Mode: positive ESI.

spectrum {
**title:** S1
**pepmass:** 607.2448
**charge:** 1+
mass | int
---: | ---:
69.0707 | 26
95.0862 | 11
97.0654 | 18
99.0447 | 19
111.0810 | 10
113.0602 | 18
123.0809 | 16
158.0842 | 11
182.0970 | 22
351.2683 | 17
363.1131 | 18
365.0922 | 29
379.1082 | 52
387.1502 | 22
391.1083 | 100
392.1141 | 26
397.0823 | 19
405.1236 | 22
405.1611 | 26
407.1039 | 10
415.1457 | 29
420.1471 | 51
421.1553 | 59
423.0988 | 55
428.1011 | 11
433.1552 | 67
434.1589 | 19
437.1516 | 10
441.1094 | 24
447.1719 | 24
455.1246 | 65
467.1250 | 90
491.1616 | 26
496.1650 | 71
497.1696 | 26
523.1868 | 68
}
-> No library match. No formula scored well. Fragments with one fitting formula: 123.0809 C8H11O+, 113.0602 C6H9O2+, 111.0810 C7H11O+, 97.0654 C6H9O+, 95.0862 C7H11+. Eluted at 2900 s.

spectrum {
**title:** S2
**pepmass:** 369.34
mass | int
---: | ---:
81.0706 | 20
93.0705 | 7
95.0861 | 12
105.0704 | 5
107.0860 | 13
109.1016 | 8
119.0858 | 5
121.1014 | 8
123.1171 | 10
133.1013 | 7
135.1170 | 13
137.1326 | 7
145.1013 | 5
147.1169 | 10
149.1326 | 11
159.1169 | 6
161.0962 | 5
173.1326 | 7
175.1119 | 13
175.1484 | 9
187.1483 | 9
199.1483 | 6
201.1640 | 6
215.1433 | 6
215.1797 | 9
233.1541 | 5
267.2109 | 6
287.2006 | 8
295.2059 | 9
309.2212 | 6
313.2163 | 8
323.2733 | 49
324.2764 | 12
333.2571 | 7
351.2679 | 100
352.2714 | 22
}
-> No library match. No formula scored well. Fragments with one fitting formula: 159.1169 C12H15+, 149.1326 C11H17+, 147.1169 C11H15+, 145.1013 C11H13+, 137.1326 C10H17+, 135.1170 C10H15+, 133.1013 C10H13+, 123.1171 C9H15+, 121.1014 C9H13+, 119.0858 C9H11+, 109.1016 C8H13+, 107.0860 C8H11+, 105.0704 C8H9+, 95.0861 C7H11+, 93.0705 C7H9+. Eluted at 2883 s.

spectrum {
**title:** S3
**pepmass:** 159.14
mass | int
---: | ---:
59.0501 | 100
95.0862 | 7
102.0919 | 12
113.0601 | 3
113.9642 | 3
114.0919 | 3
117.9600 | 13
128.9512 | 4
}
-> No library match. No formula scored well. Eluted at 3000 s.

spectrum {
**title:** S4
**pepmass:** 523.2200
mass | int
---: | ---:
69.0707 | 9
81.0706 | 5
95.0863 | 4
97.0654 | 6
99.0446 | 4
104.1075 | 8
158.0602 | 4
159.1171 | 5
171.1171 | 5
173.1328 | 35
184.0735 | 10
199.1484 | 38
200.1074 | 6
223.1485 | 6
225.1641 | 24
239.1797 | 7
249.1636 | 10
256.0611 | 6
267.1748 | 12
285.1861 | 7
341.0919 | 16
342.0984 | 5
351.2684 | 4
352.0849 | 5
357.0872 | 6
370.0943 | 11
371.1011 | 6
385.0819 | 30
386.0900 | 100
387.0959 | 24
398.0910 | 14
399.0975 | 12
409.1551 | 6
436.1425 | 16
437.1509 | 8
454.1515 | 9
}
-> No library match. No formula scored well. Fragments with one fitting formula: 173.1328 C13H17+, 159.1171 C12H15+, 104.1075 C5H14NO+, 97.0654 C6H9O+. Eluted at 2893 s.

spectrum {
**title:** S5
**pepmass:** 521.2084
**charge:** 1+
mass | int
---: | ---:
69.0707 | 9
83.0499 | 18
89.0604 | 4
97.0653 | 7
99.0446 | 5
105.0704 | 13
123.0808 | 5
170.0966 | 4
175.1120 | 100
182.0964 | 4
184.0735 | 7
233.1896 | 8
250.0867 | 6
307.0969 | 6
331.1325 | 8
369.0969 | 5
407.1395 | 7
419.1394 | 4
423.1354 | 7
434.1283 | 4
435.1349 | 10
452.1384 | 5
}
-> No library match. No formula scored well. Fragments with one fitting formula: 123.0808 C8H11O+, 105.0704 C8H9+, 97.0653 C6H9O+. Eluted at 2950 s.

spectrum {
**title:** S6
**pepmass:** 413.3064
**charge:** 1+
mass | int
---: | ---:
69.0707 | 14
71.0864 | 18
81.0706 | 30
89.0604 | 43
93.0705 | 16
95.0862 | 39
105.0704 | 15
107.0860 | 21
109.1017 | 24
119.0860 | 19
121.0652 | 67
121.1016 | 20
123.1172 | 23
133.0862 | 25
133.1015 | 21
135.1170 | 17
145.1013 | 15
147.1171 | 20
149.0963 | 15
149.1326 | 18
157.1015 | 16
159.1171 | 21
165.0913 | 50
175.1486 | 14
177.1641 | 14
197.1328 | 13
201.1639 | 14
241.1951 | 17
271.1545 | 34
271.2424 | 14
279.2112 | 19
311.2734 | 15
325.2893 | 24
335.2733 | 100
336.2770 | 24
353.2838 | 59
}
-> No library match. No formula scored well. Fragments with one fitting formula: 165.0913 C10H13O2+, 159.1171 C12H15+, 157.1015 C12H13+, 149.1326 C11H17+, 149.0963 C10H13O+, 147.1171 C11H15+, 145.1013 C11H13+, 135.1170 C10H15+, 133.1015 C10H13+, 133.0862 C6H13O3+, 123.1172 C9H15+, 121.1016 C9H13+, 121.0652 C8H9O+, 119.0860 C9H11+, 109.1017 C8H13+, 107.0860 C8H11+, 105.0704 C8H9+, 95.0862 C7H11+, 93.0705 C7H9+. Eluted at 2938 s.

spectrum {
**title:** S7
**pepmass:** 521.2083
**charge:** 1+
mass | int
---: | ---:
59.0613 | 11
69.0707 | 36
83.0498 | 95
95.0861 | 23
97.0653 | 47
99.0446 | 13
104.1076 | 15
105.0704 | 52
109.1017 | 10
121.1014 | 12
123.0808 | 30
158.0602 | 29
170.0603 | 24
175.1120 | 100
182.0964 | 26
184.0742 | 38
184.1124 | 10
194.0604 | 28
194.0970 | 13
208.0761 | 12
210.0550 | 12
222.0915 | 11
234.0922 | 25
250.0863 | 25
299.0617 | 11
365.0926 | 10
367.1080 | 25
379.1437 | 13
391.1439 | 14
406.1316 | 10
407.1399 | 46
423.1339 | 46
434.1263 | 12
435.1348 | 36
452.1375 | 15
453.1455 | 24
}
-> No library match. No formula scored well. Fragments with one fitting formula: 123.0808 C8H11O+, 121.1014 C9H13+, 109.1017 C8H13+, 105.0704 C8H9+, 104.1076 C5H14NO+, 99.0446 C5H7O2+, 97.0653 C6H9O+, 95.0861 C7H11+. Eluted at 2978 s.

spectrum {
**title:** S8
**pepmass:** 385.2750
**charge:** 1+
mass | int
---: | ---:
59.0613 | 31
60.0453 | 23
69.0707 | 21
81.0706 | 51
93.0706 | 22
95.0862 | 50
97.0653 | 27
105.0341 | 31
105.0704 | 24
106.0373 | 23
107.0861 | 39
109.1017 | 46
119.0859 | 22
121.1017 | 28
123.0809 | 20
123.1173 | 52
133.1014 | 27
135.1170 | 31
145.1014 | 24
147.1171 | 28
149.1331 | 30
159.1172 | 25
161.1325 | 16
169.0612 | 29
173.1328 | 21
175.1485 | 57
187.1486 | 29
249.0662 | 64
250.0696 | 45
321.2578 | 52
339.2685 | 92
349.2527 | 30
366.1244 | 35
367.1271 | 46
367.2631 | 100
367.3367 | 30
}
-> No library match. No formula scored well. Fragments with one fitting formula: 173.1328 C13H17+, 169.0612 C7H9N2O3+, 161.1325 C12H17+, 159.1172 C12H15+, 149.1331 C11H17+, 147.1171 C11H15+, 145.1014 C11H13+, 135.1170 C10H15+, 133.1014 C10H13+, 123.1173 C9H15+, 123.0809 C8H11O+, 121.1017 C9H13+, 119.0859 C9H11+, 109.1017 C8H13+, 107.0861 C8H11+, 105.0704 C8H9+, 97.0653 C6H9O+. Eluted at 2915 s.

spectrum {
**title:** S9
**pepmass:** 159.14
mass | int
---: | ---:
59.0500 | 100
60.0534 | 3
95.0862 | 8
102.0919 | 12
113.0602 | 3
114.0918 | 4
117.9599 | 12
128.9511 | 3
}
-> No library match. No formula scored well. Eluted at 2907 s.

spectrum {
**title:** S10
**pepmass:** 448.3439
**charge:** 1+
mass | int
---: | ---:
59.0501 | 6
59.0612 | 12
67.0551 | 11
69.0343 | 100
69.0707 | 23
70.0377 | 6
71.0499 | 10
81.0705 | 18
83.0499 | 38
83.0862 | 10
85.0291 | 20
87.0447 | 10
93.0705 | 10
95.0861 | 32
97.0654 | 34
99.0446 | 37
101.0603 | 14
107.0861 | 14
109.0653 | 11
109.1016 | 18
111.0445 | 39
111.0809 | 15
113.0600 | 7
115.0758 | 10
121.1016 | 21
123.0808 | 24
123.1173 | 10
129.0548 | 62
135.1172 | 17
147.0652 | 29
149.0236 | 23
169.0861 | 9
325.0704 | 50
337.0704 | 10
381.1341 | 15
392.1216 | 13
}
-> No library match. No formula scored well. Fragments with one fitting formula: 147.0652 C6H11O4+, 135.1172 C10H15+, 129.0548 C6H9O3+, 123.1173 C9H15+, 123.0808 C8H11O+, 121.1016 C9H13+, 115.0758 C6H11O2+, 113.0600 C6H9O2+, 111.0809 C7H11O+, 111.0445 C6H7O2+, 109.1016 C8H13+, 109.0653 C7H9O+, 107.0861 C8H11+, 101.0603 C5H9O2+, 99.0446 C5H7O2+, 97.0654 C6H9O+, 95.0861 C7H11+, 93.0705 C7H9+. Eluted at 2951 s.

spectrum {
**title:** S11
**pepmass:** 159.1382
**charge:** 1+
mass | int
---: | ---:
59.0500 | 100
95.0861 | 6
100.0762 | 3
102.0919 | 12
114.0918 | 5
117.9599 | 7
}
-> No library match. No formula scored well. Fragments with one fitting formula: 114.0918 C6H12NO+, 102.0919 C5H12NO+. Eluted at 2885 s.

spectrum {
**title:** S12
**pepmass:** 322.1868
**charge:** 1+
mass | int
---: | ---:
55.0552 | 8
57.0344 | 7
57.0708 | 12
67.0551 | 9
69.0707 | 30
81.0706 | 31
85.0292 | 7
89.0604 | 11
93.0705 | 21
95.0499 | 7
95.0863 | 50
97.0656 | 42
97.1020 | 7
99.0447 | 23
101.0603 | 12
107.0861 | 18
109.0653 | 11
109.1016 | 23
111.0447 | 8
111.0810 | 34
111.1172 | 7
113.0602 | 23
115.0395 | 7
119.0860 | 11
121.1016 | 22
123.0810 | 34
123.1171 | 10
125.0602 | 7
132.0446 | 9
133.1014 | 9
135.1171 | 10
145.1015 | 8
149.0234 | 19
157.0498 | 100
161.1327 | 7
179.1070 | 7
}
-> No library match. No formula scored well. Fragments with one fitting formula: 123.1171 C9H15+, 121.1016 C9H13+, 119.0860 C9H11+, 115.0395 C5H7O3+, 113.0602 C6H9O2+, 111.1172 C8H15+, 111.0810 C7H11O+, 111.0447 C6H7O2+, 109.1016 C8H13+, 109.0653 C7H9O+, 107.0861 C8H11+, 101.0603 C5H9O2+, 99.0447 C5H7O2+, 93.0705 C7H9+. Eluted at 2920 s.

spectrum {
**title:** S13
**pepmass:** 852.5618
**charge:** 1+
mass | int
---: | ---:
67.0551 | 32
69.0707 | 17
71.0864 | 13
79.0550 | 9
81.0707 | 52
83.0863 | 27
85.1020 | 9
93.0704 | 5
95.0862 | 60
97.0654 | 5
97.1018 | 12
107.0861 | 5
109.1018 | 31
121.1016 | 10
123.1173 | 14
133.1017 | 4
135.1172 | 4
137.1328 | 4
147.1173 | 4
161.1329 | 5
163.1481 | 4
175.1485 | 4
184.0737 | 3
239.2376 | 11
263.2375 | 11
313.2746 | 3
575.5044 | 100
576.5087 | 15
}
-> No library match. No formula scored well. Fragments with one fitting formula: 161.1329 C12H17+, 123.1173 C9H15+, 121.1016 C9H13+, 109.1018 C8H13+, 97.1018 C7H13+, 97.0654 C6H9O+, 93.0704 C7H9+. Eluted at 2978 s.

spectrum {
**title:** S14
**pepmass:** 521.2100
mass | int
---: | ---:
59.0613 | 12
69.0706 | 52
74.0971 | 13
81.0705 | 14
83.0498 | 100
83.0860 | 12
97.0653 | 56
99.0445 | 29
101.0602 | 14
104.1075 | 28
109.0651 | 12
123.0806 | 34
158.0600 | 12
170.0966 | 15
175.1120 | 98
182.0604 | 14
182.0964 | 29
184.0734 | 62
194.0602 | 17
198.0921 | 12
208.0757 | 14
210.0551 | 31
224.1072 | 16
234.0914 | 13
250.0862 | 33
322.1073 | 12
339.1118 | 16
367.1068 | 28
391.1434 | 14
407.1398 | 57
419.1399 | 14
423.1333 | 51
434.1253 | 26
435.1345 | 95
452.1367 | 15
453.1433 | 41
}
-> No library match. No formula scored well. Fragments with one fitting formula: 170.0966 C12H12N+, 158.0600 C10H8NO+, 123.0806 C8H11O+, 109.0651 C7H9O+, 104.1075 C5H14NO+, 101.0602 C5H9O2+, 99.0445 C5H7O2+, 97.0653 C6H9O+, 83.0860 C6H11+, 83.0498 C5H7O+, 81.0705 C6H9+. Eluted at 2905 s.

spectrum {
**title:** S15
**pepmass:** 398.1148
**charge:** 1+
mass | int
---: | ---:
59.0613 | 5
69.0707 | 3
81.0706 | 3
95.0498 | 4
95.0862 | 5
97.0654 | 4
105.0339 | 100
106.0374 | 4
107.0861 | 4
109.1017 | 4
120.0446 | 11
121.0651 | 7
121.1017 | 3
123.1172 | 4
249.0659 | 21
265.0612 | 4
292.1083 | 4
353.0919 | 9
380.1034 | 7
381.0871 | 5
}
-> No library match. No formula scored well. Fragments with one fitting formula: 121.0651 C8H9O+. Eluted at 2919 s.

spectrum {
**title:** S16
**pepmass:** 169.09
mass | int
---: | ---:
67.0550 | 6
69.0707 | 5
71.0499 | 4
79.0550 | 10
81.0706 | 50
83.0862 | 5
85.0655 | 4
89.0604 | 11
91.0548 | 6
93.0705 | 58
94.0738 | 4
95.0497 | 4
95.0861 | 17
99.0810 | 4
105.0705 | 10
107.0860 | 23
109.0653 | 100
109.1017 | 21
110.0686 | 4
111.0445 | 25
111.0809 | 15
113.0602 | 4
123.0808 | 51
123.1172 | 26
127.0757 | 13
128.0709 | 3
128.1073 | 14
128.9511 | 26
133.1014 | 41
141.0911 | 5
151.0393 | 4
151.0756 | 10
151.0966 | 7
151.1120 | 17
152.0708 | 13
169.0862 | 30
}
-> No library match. No formula scored well. Eluted at 2891 s.

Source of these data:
Sample origin: Aspergillus terreus
Mass spectrometer: Q Exactive
Study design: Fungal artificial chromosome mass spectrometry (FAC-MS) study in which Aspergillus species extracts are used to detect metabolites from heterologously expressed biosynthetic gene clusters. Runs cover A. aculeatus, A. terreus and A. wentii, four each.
Data set: FAC-MS A terreus
